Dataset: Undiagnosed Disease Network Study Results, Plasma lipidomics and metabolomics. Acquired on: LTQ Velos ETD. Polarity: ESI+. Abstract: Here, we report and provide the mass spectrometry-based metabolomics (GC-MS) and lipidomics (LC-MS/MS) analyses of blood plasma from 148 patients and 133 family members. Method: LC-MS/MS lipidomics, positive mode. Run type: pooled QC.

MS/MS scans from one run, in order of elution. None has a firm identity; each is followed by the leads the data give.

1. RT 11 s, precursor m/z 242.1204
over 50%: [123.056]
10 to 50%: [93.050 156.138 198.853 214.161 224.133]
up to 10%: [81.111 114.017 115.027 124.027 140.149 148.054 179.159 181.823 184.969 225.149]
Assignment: Best ion formula, uncertain: C12H20NO2S+. A better scan would help confirm this. Some main peaks are unassigned, so the spectrum may be mixed.

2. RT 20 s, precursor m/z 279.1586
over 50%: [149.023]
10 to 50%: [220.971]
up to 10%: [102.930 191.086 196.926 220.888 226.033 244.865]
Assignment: Ion C16H23O4+, likely [M+H]+ of C16H22O4; structure open. Likely class: Benzene and substituted derivatives. Estimated probability 0.95.
Peak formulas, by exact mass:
  149.023 = C8H5O3+ (C8H18O lost)
  191.086 = C15H11+ (CH12O4 lost)
Ranked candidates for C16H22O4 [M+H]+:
  Dibutyl phthalate, CCCCOC(=O)c1ccccc1C(=O)OCCCC (0.30)
  Diisobutyl phthalate, CC(C)COC(=O)c1ccccc1C(=O)OCC(C)C (0.11)
  MEHP, CCCCC(CC)COC(=O)c1ccccc1C(=O)O (0.08)
  Octyl hydrogen phthalate, CCCCCCCCOC(=O)c1ccccc1C(=O)O (0.05)
  other (0.46)

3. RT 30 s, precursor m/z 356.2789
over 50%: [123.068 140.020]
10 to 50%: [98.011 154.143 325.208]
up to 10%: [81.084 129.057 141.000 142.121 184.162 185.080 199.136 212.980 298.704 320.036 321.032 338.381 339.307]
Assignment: Best ion formula, uncertain: C20H38NO4+. A better scan would help confirm this.

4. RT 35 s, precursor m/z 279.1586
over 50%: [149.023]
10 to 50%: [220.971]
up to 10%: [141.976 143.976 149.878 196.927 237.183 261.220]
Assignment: Ion C16H23O4+, likely [M+H]+ of C16H22O4; structure open. Likely class: Benzene and substituted derivatives. Estimated probability 0.95.
Peak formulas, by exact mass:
  149.023 = C8H5O3+ (C8H18O lost)
Ranked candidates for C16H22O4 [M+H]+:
  Dibutyl phthalate, CCCCOC(=O)c1ccccc1C(=O)OCCCC (0.30)
  Diisobutyl phthalate, CC(C)COC(=O)c1ccccc1C(=O)OCC(C)C (0.11)
  MEHP, CCCCC(CC)COC(=O)c1ccccc1C(=O)O (0.08)
  Octyl hydrogen phthalate, CCCCCCCCOC(=O)c1ccccc1C(=O)O (0.05)
  other (0.46)

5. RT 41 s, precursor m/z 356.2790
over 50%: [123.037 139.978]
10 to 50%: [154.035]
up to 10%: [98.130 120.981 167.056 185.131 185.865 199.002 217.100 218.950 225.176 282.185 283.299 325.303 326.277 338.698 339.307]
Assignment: Best ion formula, uncertain: C20H38NO4+. A better scan would help confirm this. Some main peaks are unassigned, so the spectrum may be mixed.

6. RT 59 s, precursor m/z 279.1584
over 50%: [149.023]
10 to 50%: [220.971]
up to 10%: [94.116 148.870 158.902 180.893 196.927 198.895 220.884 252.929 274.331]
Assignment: Ion C16H23O4+, likely [M+H]+ of C16H22O4; structure open. Likely class: Benzene and substituted derivatives. Estimated probability 0.95.
Peak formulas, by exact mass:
  149.023 = C8H5O3+ (C8H18O lost)
Ranked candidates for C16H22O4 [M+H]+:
  Dibutyl phthalate, CCCCOC(=O)c1ccccc1C(=O)OCCCC (0.30)
  Diisobutyl phthalate, CC(C)COC(=O)c1ccccc1C(=O)OCC(C)C (0.11)
  MEHP, CCCCC(CC)COC(=O)c1ccccc1C(=O)O (0.08)
  Octyl hydrogen phthalate, CCCCCCCCOC(=O)c1ccccc1C(=O)O (0.05)
  other (0.46)

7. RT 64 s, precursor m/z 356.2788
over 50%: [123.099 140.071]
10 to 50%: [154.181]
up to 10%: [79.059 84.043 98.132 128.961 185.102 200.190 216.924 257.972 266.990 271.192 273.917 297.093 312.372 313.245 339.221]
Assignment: Best ion formula, uncertain: C20H38NO4+.

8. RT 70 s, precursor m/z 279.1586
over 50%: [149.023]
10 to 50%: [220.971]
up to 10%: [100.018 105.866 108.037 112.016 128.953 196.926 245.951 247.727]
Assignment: Ion C16H23O4+, likely [M+H]+ of C16H22O4; structure open. Likely class: Benzene and substituted derivatives. Estimated probability 0.95.
Peak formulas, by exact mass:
  149.023 = C8H5O3+ (C8H18O lost)
Ranked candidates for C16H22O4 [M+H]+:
  Dibutyl phthalate, CCCCOC(=O)c1ccccc1C(=O)OCCCC (0.30)
  Diisobutyl phthalate, CC(C)COC(=O)c1ccccc1C(=O)OCC(C)C (0.11)
  MEHP, CCCCC(CC)COC(=O)c1ccccc1C(=O)O (0.08)
  Octyl hydrogen phthalate, CCCCCCCCOC(=O)c1ccccc1C(=O)O (0.05)
  other (0.46)

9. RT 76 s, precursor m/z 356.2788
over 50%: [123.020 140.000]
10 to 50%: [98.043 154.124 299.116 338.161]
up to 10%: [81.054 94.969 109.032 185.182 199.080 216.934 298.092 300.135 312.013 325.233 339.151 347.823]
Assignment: Best ion formula, uncertain: C20H38NO4+. A better scan would help confirm this. Some main peaks are unassigned, so the spectrum may be mixed.

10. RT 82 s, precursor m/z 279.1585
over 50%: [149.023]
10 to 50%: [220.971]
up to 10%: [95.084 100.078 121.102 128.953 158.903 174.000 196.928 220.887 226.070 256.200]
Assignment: Ion C16H23O4+, likely [M+H]+ of C16H22O4; structure open. Likely class: Benzene and substituted derivatives. Estimated probability 0.94.
Peak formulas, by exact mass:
  149.023 = C8H5O3+ (C8H18O lost)
Ranked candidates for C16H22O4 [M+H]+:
  Dibutyl phthalate, CCCCOC(=O)c1ccccc1C(=O)OCCCC (0.30)
  Diisobutyl phthalate, CC(C)COC(=O)c1ccccc1C(=O)OCC(C)C (0.11)
  MEHP, CCCCC(CC)COC(=O)c1ccccc1C(=O)O (0.08)
  Octyl hydrogen phthalate, CCCCCCCCOC(=O)c1ccccc1C(=O)O (0.05)
  other (0.46)

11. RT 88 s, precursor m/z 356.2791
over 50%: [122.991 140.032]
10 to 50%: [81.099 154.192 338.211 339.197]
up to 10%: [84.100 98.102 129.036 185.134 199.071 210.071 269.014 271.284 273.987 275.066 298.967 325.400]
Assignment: Best ion formula, uncertain: C20H38NO4+. A better scan would help confirm this. Some main peaks are unassigned, so the spectrum may be mixed.

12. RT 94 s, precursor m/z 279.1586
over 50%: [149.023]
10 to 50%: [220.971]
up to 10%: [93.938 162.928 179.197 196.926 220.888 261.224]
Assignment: Ion C16H23O4+, likely [M+H]+ of C16H22O4; structure open. Likely class: Benzene and substituted derivatives. Estimated probability 0.95.
Peak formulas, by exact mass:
  149.023 = C8H5O3+ (C8H18O lost)
Ranked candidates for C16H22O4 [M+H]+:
  Dibutyl phthalate, CCCCOC(=O)c1ccccc1C(=O)OCCCC (0.30)
  Diisobutyl phthalate, CC(C)COC(=O)c1ccccc1C(=O)OCC(C)C (0.11)
  MEHP, CCCCC(CC)COC(=O)c1ccccc1C(=O)O (0.08)
  Octyl hydrogen phthalate, CCCCCCCCOC(=O)c1ccccc1C(=O)O (0.05)
  other (0.46)

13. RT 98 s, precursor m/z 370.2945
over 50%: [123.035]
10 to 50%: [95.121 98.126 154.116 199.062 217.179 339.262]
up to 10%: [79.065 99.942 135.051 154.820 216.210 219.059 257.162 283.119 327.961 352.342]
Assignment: Best ion formula, uncertain: C21H40NO4+. A better scan would help confirm this. Some main peaks are unassigned, so the spectrum may be mixed.

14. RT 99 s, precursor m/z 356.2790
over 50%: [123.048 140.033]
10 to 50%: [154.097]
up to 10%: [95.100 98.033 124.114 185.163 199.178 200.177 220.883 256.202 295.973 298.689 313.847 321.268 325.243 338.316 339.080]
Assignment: Best ion formula, uncertain: C20H38NO4+. A better scan would help confirm this. Some main peaks are unassigned, so the spectrum may be mixed.

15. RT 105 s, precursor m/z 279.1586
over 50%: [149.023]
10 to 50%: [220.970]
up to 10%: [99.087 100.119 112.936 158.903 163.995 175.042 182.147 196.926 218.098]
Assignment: Ion C16H23O4+, likely [M+H]+ of C16H22O4; structure open. Likely class: Benzene and substituted derivatives. Estimated probability 0.95.
Peak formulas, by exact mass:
  149.023 = C8H5O3+ (C8H18O lost)
Ranked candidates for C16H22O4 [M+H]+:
  Dibutyl phthalate, CCCCOC(=O)c1ccccc1C(=O)OCCCC (0.30)
  Diisobutyl phthalate, CC(C)COC(=O)c1ccccc1C(=O)OCC(C)C (0.11)
  MEHP, CCCCC(CC)COC(=O)c1ccccc1C(=O)O (0.08)
  Octyl hydrogen phthalate, CCCCCCCCOC(=O)c1ccccc1C(=O)O (0.05)
  other (0.46)

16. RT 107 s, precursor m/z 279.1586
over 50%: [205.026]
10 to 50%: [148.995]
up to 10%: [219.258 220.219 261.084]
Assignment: Ion formula C16H23O4+; adduct and structure open. A better scan would help confirm this. Some main peaks are unassigned, so the spectrum may be mixed.

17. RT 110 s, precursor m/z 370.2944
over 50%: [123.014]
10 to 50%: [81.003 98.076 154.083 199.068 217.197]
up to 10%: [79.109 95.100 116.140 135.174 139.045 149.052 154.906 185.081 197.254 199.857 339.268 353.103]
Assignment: Best ion formula, uncertain: C21H40NO4+. A better scan would help confirm this. Some main peaks are unassigned, so the spectrum may be mixed.

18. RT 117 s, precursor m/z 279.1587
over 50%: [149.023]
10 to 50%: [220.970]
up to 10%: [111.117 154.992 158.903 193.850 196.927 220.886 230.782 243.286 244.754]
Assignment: Ion C16H23O4+, likely [M+H]+ of C16H22O4; structure open. Likely class: Benzene and substituted derivatives. Estimated probability 0.95.
Peak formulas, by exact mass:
  149.023 = C8H5O3+ (C8H18O lost)
Ranked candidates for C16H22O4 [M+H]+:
  Dibutyl phthalate, CCCCOC(=O)c1ccccc1C(=O)OCCCC (0.30)
  Diisobutyl phthalate, CC(C)COC(=O)c1ccccc1C(=O)OCC(C)C (0.11)
  MEHP, CCCCC(CC)COC(=O)c1ccccc1C(=O)O (0.08)
  Octyl hydrogen phthalate, CCCCCCCCOC(=O)c1ccccc1C(=O)O (0.05)
  other (0.46)

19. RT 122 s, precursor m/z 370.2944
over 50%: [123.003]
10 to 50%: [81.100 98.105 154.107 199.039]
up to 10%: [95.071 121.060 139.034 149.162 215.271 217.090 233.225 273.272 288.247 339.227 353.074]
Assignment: Best ion formula, uncertain: C21H40NO4+. A better scan would help confirm this. Some main peaks are unassigned, so the spectrum may be mixed.

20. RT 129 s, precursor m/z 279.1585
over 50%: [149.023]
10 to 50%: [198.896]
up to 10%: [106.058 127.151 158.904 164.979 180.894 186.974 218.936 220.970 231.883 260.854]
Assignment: Ion C16H23O4+, likely [M+H]+ of C16H22O4; structure open. Likely class: Benzene and substituted derivatives. Estimated probability 0.81.
Peak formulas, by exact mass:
  149.023 = C8H5O3+ (C8H18O lost)
Ranked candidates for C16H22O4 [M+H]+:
  Octyl hydrogen phthalate, CCCCCCCCOC(=O)c1ccccc1C(=O)O (0.04)
  Dibutyl phthalate, CCCCOC(=O)c1ccccc1C(=O)OCCCC (0.03)
  Diisobutyl phthalate, CC(C)COC(=O)c1ccccc1C(=O)OCC(C)C (0.03)
  other (0.90)

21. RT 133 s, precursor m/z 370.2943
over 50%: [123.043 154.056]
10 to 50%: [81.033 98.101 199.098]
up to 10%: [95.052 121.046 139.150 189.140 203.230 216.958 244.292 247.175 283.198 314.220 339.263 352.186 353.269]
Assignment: Best ion formula, uncertain: C21H40NO4+. Estimated probability 0.76.
Peak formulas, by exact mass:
  81.033 = C5H5O+
  123.043 = C7H7O2+

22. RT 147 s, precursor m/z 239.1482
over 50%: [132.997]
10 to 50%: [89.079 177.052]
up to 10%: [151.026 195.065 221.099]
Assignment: Ion formula C10H23O6+; adduct and structure open. A better scan would help confirm this. Some main peaks are unassigned, so the spectrum may be mixed.

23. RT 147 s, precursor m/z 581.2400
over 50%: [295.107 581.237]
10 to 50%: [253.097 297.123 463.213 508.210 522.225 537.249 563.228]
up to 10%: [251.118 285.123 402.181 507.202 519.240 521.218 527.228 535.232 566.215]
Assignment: Ion C33H33N4O6+, likely [M+H]+ of C33H32N4O6; structure open. Likely class: Tetrapyrroles and derivatives. Estimated probability 0.75.
Peak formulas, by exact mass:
  251.118 = C16H15N2O+
  253.097 = C15H13N2O2+
  285.123 = C16H17N2O3+
  295.107 = C17H15N2O3+
  297.123 = C17H17N2O3+
  402.181 = C24H24N3O3+ (C9H9NO3 lost)
  507.202 = C30H27N4O4+ (C3H6O2 lost)
  508.210 = C32H30NO5+ (CH3N3O lost)
  519.240 = C32H31N4O3+ (CH2O3 lost)
  521.218 = C31H29N4O4+ (C2H4O2 lost)
  527.228 = C30H31N4O5+ (C3H2O lost)
  535.232 = C32H31N4O4+ (CH2O2 lost)
  537.249 = C32H33N4O4+ (CO2 lost)
  563.228 = C33H31N4O5+ (H2O lost)
  581.237 = C33H33N4O6+ precursor

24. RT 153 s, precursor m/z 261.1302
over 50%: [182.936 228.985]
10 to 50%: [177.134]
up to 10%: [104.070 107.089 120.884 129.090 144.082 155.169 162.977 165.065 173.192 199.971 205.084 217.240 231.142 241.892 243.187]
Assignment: Ion formula C10H22NaO6+; adduct and structure open. This ion alone may not settle the call. Some main peaks are unassigned, so the spectrum may be mixed.

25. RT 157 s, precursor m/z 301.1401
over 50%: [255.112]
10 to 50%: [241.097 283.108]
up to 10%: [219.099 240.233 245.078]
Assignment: Unassigned.
